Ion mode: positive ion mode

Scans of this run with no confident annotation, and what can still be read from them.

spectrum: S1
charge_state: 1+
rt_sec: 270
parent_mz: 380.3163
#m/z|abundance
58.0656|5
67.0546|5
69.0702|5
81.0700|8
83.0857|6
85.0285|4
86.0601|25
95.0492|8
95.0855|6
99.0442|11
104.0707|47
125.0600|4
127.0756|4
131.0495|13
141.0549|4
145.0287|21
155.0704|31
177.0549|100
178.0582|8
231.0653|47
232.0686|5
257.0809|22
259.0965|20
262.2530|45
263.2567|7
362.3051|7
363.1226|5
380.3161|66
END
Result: Composition C23H42NO3+; not identified further. A better scan would help confirm this.

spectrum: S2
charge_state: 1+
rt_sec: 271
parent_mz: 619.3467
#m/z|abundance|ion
91.8892|3|
113.0600|3|
148.0737|21|C7H11NNaO+
155.0705|9|C8H11O3+
177.0549|7|C10H9O3+
180.1023|5|C10H14NO2+
202.0845|83|C10H13NNaO2+
203.0876|9|
315.1681|100|C16H24N2NaO3+
316.1713|22|
327.1681|24|C17H24N2NaO3+
328.1720|5|
END
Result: [M+Na]+ of C33H48N4O6, probably Stercobilinogen, CCC1C(=O)NC(Cc2[nH]c(Cc3[nH]c(CC4NC(=O)C(C)C4CC)c(C)c3CCC(=O)O)c(CCC(=O)O)c2C)C1C. (p = 0.75).
Chance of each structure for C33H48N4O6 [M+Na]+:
Stercobilinogen, CCC1C(=O)NC(Cc2[nH]c(Cc3[nH]c(CC4NC(=O)C(C)C4CC)c(C)c3CCC(=O)O)c(CCC(=O)O)c2C)C1C 0.75
none of these 0.25

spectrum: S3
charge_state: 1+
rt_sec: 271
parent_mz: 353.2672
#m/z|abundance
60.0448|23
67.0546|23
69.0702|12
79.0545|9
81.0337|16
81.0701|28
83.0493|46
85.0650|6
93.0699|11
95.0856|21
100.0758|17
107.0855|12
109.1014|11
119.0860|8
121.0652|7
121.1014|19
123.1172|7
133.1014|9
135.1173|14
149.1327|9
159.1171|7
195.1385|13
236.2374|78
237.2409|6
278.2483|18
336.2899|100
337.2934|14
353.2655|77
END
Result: Best ion formula, uncertain: C21H37O4+. A better scan would help confirm this.

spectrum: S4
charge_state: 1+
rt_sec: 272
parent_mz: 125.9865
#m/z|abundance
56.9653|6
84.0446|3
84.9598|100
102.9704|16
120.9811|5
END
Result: Likely calcium adduct ion: CaC3H4NO2+. (p = 0.65)

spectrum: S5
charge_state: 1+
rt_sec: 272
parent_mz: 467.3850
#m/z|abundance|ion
69.0702|10|C5H9+
79.0544|9|C6H7+
81.0701|20|C6H9+
84.0809|100|C5H10N+
93.0699|15|C7H9+
95.0856|14|C7H11+
99.0443|7|C5H7O2+
107.0857|12|C8H11+
109.1015|11|C8H13+
119.0857|8|C9H11+
126.0916|14|C7H12NO+
128.0709|9|C6H10NO2+
128.1074|18|C7H14NO+
130.0654|8|C9H8N+
130.0866|87|C6H12NO2+
133.1015|8|C10H13+
135.1173|8|C10H15+
145.1017|13|C11H13+
147.1125|20|C6H15N2O2+
159.1170|10|C12H15+
172.0971|33|C8H14NO3+
174.1130|14|C8H16NO3+
189.1238|85|C8H17N2O3+
190.1274|11|
414.3091|10|
415.3209|10|
436.3441|10|C26H46NO4+ loss of CH5N
450.3578|7|C27H48NO4+ loss of NH3
END
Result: Composition C27H51N2O4+; not identified further. Likely class: Carboxylic acids and derivatives. A better scan would help confirm this. (p = 0.91)

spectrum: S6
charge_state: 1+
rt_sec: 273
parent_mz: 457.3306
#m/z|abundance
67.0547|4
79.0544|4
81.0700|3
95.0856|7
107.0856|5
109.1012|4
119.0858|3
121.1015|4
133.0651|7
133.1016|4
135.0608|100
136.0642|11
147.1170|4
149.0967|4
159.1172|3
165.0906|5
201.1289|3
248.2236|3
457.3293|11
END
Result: Best ion formula, uncertain: C29H45O4+. A better scan would help confirm this. Some main peaks are unassigned, so the spectrum may be mixed.

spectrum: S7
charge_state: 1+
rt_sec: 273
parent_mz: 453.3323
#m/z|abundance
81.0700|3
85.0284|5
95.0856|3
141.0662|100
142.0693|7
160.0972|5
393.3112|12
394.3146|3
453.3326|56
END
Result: Mass differences fit C2H4O2 to 393.3112. Formula candidates: C25H45N2O5+ (87% of fragment height). If C25H45N2O5+: peaks explained: 393.3112 C23H41N2O3+, 160.0972 C7H14NO3+, 141.0662 C6H9N2O2+, 85.0284 C4H5O2+.

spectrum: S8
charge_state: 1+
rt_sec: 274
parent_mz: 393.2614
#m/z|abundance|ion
57.0705|2|C4H9+
67.0546|2|C5H7+
71.0859|3|C5H11+
81.0701|3|C6H9+
95.0493|6|C6H7O+
95.0856|3|C7H11+
99.0441|9|C5H7O2+
105.0700|3|C8H9+
107.0856|3|C8H11+
118.0501|6|
125.0601|3|C7H9O2+
133.0651|8|C9H9O+
133.1015|2|C10H13+
134.0685|4|
135.0608|9|
135.1172|2|C10H15+
136.0643|3|
141.0551|3|C7H9O3+
147.1170|3|C11H15+
149.0236|13|
150.0270|8|
155.0704|20|C8H11O3+
161.0596|3|C10H9O2+
173.0815|2|C8H13O4+
177.0550|11|
253.1408|6|C12H22NaO4+
333.2401|12|C19H34NaO3+ loss of C2H4O2
393.2613|100|C21H38NaO5+ precursor
END
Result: Ion C21H38NaO5+, likely [M+Na]+ of C21H38O5; structure open. A better scan would help confirm this. (p = 0.92).
Chance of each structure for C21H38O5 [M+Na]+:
1,4r-diacetoxy-2r-hydroxy-n-heptadeca-16-ene, C=CCCCCCCCCCCCC(CC(O)COC(C)=O)OC(C)=O 0.05
[(2R,4R)-2-acetyloxy-1-hydroxyheptadec-16-en-4-yl] acetate, C=CCCCCCCCCCCCC(CC(CO)OC(C)=O)OC(C)=O 0.03
none of these 0.92

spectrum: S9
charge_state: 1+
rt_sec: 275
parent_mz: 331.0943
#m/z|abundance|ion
67.0546|22|C5H7+
69.0703|15|C5H9+
71.0859|18|
79.0545|17|C6H7+
81.0337|29|C5H5O+
81.0700|49|C6H9+
83.0856|18|
93.0699|17|C7H9+
95.0856|57|C7H11+
98.9843|79|
99.0805|15|
107.0493|18|C7H7O+
107.0858|17|C8H11+
109.0287|17|C6H5O2+
109.1014|42|
121.0651|54|C8H9O+ (*C=Cc1ccc(O)cc1)
121.1014|24|
123.1171|28|
133.1016|15|
135.1173|19|
141.0551|16|C7H9O3+
147.0808|38|C10H11O+
147.1173|18|
149.0599|56|C9H9O2+ (*C(=O)C=Cc1ccc(O)cc1)
277.2162|19|
279.2321|30|
312.2901|17|
331.0942|100|C19H16NaO4+ precursor
END
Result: [M+Na]+ of C19H16O4, probably Bisdemethoxycurcumin, O=C(C=Cc1ccc(O)cc1)CC(=O)C=Cc1ccc(O)cc1. Likely class: Diarylheptanoids. This ion alone may not settle the call. (p = 0.82)

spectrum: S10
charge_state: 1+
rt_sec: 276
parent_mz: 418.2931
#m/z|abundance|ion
61.0939|3|
62.9010|4|
67.0546|5|C5H7+
69.0702|7|C5H9+
81.0700|10|C6H9+
81.0790|4|
83.0494|4|
91.8897|6|
93.0699|6|C7H9+
95.0854|10|C7H11+
107.0857|7|C8H11+
109.0033|5|
109.1014|11|C8H13+
119.0857|7|C9H11+
125.0212|100|C4H6NaO3+
130.0656|4|C9H8N+
149.0966|7|C10H13O+
149.1327|4|C11H17+
159.1174|4|
170.0813|4|C8H12NO3+
183.0632|81|C7H12NaO4+
184.0668|6|
258.2192|5|C16H29NNa+
273.2218|5|C19H29O+
418.2929|27|C23H41NNaO4+ precursor
END
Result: Best ion formula, uncertain: C23H41NNaO4+. This ion alone may not settle the call. (p = 0.67)

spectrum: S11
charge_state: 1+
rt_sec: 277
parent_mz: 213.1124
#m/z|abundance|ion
55.0547|6|C4H7+
67.0546|8|C5H7+
71.0495|5|C4H7O+
73.0651|91|C4H9O+
81.0337|11|C5H5O+
81.0701|11|C6H9+
83.0857|6|C6H11+
85.0650|6|C5H9O+
88.0758|19|
93.0700|9|C7H9+
95.0492|10|C6H7O+
95.0856|23|C7H11+
97.0649|22|C6H9O+
100.1122|10|
102.0008|6|
107.0856|7|C8H11+
109.0286|28|C6H5O2+
109.1014|11|C8H13+
111.0806|6|C7H11O+
121.1014|9|C9H13+ loss of C2H4O4
124.0523|14|C7H8O2+•
125.0600|8|C7H9O2+ loss of C4H8O2
139.0394|50|C7H7O3+ loss of C4H10O
140.0472|6|
141.0550|100|C7H9O3+ loss of C4H8O
142.0583|7|
161.1323|6|
213.1126|90|C11H17O4+ precursor
END
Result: Ion C11H17O4+, likely [M+H]+ of C11H16O4; structure open. (p = 0.81)

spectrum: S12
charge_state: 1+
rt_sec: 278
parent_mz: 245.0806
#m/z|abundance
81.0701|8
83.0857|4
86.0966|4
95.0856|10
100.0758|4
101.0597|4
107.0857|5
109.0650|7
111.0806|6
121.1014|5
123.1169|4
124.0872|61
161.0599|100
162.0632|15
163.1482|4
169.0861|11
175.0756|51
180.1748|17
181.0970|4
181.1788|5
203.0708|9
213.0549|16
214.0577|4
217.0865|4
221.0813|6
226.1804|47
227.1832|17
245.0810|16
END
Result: Best ion formula, uncertain: C14H13O4+. A better scan would help confirm this.

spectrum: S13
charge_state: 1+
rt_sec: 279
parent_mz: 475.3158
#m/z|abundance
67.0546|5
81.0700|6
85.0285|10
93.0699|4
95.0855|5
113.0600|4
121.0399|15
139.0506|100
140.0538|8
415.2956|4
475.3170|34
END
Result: Low-mass fragments fit 139.0506 C6H7N2O2+, 85.0285 C4H5O2+, 81.0700 C6H9+. Formula candidates: C27H43N2O5+ (94% of fragment height).

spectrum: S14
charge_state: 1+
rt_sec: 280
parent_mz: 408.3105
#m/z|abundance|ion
105.0700|3|
133.0651|100|C9H9O+
135.0607|41|
145.1015|9|C11H13+
147.0443|5|C9H7O2+
149.1326|3|
161.0597|7|C10H9O2+
201.0715|5|
250.2529|5|C17H32N+
309.2577|28|C23H33+ loss of CH9NO4
310.2611|8|
337.2526|7|C24H33O+ loss of H9NO3
355.2632|19|C24H35O2+ loss of 2 H2O + NH3
356.2665|6|
373.2738|17|C24H37O3+ loss of H2O + NH3
374.2771|5|
391.2845|5|C24H39O4+ loss of NH3
392.1458|9|
END
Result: Best ion formula, uncertain: C24H42NO4+. Likely class: Steroids and steroid derivatives. (p = 0.86).
Chance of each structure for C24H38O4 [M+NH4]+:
3a,7k-chenodeoxy-cholic-acid, CC(CCC(=O)O)C1CCC2C3C(=O)CC4CC(O)CCC4(C)C3CCC12C 0.26
12-Ketolithocholic acid, CC(CCC(=O)O)C1CCC2C3CCC4CC(O)CCC4(C)C3CC(=O)C12C 0.12
7alpha-hydroxy-3-oxo-5beta-cholan-24-oate, CC(CCC(=O)O)C1CCC2C3C(O)CC4CC(=O)CCC4(C)C3CCC12C 0.11
CC(CCC(=O)O)C1CCC2C3CC(=O)C4CC(O)CCC4(C)C3CCC12C 0.03
none of these 0.48

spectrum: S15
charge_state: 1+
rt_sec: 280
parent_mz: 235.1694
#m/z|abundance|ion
57.0704|8|C4H9+
67.0546|8|C5H7+
69.0339|16|C4H5O+
81.0701|11|C6H9+
83.0493|14|C5H7O+
91.8886|7|
93.0699|7|C7H9+
95.0856|14|C7H11+
107.0857|9|C8H11+
109.1014|9|C8H13+
111.0809|6|C7H11O+
119.0858|14|C9H11+
121.1014|9|C9H13+
123.0810|6|C8H11O+
123.1170|6|C9H15+
125.0964|43|C8H13O+
135.0807|6|C9H11O+
135.1167|5|C10H15+
137.0965|97|C9H13O+ loss of C6H10O
138.0998|9|
151.1120|85|C10H15O+ loss of C5H8O
152.1154|12|
172.9777|5|
177.0547|8|
179.0703|6|
179.1069|100|C11H15O2+ loss of C4H8
180.1105|13|
235.1694|15|C15H23O2+ precursor
END
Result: Ion C15H23O2+, likely [M+H]+ of C15H22O2; structure open. (p = 0.71).
Chance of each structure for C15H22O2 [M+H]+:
CC(C)=CC(=O)CC(C)C1CCC(C)=CC1=O 0.25
3,7,11-trimethyl-9-oxododeca-2,7,10-trienal, CC(C)=CC(=O)C=C(C)CCCC(C)=CC=O 0.04
CC(C)=CC(=O)CC1(C)C2CCC1(C)C(=O)C2 0.03
none of these 0.68
